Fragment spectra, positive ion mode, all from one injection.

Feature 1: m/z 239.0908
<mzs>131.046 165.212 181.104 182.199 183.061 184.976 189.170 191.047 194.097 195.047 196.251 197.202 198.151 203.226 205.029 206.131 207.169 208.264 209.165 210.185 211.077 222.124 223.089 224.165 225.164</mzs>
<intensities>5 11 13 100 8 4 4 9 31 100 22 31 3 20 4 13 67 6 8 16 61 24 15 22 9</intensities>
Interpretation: Ion formula probably C12H15O5+. A better scan would help confirm this. Some main peaks are unassigned, so the spectrum may be mixed. Retention time: 616 s.

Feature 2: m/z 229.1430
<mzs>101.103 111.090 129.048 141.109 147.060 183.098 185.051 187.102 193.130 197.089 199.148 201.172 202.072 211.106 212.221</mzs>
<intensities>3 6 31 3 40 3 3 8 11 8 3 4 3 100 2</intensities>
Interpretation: Ion formula C12H21O4+; adduct and structure open. A better scan would help confirm this. Some main peaks are unassigned, so the spectrum may be mixed. Retention time: 616 s.

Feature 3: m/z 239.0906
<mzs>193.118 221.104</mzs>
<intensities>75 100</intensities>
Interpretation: Ion formula probably C12H15O5+. A better scan would help confirm this. Some main peaks are unassigned, so the spectrum may be mixed. Retention time: 617 s.

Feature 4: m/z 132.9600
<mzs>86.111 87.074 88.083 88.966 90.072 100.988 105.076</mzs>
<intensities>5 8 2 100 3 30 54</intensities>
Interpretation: Reads as inorganic or metal-containing ion. A better scan would help confirm this. Retention time: 617 s.

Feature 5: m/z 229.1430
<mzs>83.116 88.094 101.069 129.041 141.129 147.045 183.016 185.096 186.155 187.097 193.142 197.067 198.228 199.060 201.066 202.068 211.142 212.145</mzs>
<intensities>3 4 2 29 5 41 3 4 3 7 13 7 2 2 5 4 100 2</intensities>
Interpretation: Ion formula probably C12H21O4+. A better scan would help confirm this. Some main peaks are unassigned, so the spectrum may be mixed. Retention time: 617 s.

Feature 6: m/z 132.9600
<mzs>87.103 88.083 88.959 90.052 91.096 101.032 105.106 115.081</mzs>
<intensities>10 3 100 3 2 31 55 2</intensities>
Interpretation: Reads as inorganic or metal-containing ion. A better scan would help confirm this. Retention time: 618 s.

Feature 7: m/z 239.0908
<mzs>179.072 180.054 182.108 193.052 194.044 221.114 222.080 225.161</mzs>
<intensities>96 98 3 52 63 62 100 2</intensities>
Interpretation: Ion formula C12H15O5+; adduct and structure open. A better scan would help confirm this. Some main peaks are unassigned, so the spectrum may be mixed. Retention time: 618 s.

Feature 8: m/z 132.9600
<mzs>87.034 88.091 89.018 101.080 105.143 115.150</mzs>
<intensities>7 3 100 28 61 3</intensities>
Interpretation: Reads as inorganic or metal-containing ion. A better scan would help confirm this. Retention time: 619 s.

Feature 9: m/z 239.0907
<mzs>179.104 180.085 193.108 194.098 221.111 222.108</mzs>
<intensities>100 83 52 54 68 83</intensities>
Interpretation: Ion formula probably C12H15O5+. A better scan would help confirm this. Some main peaks are unassigned, so the spectrum may be mixed. Retention time: 619 s.

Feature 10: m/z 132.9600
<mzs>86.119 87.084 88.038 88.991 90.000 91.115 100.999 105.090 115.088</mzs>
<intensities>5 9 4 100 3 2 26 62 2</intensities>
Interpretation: Reads as inorganic or metal-containing ion. A better scan would help confirm this. Retention time: 620 s.

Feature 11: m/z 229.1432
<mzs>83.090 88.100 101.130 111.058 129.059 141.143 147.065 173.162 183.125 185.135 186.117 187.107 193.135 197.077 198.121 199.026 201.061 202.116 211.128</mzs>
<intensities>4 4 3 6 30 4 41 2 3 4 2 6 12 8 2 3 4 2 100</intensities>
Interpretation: Ion formula probably C12H21O4+. A better scan would help confirm this. Some main peaks are unassigned, so the spectrum may be mixed. Retention time: 620 s.

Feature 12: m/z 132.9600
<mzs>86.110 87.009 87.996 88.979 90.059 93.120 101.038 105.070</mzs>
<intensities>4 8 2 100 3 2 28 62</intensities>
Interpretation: Reads as inorganic or metal-containing ion. A better scan would help confirm this. Retention time: 621 s.

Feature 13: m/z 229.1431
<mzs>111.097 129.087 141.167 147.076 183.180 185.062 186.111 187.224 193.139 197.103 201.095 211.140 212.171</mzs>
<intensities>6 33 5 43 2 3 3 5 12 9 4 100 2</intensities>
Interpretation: Ion formula probably C12H21O4+. A better scan would help confirm this. Some main peaks are unassigned, so the spectrum may be mixed. Retention time: 621 s.

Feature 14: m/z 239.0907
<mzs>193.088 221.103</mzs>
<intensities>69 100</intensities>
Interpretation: Ion formula probably C12H15O5+. A better scan would help confirm this. Some main peaks are unassigned, so the spectrum may be mixed. Retention time: 621 s.

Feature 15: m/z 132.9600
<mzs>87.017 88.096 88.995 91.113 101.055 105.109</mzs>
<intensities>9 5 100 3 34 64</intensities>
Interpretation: Reads as inorganic or metal-containing ion. A better scan would help confirm this. Retention time: 622 s.

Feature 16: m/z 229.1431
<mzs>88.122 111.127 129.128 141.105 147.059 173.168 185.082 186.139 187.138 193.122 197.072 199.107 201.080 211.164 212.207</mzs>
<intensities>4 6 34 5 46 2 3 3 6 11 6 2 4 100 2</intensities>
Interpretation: Ion formula C12H21O4+; adduct and structure open. A better scan would help confirm this. Some main peaks are unassigned, so the spectrum may be mixed. Retention time: 622 s.

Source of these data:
Organism or sample type: Homo sapiens
Instrument: LTQ Orbitrap Velos (Thermo Scientific)
Preparation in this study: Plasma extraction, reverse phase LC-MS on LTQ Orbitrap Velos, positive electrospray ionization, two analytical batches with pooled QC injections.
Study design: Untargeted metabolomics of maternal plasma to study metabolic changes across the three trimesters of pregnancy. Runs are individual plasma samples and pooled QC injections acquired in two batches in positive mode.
Sample: material: maternal plasma
Dataset: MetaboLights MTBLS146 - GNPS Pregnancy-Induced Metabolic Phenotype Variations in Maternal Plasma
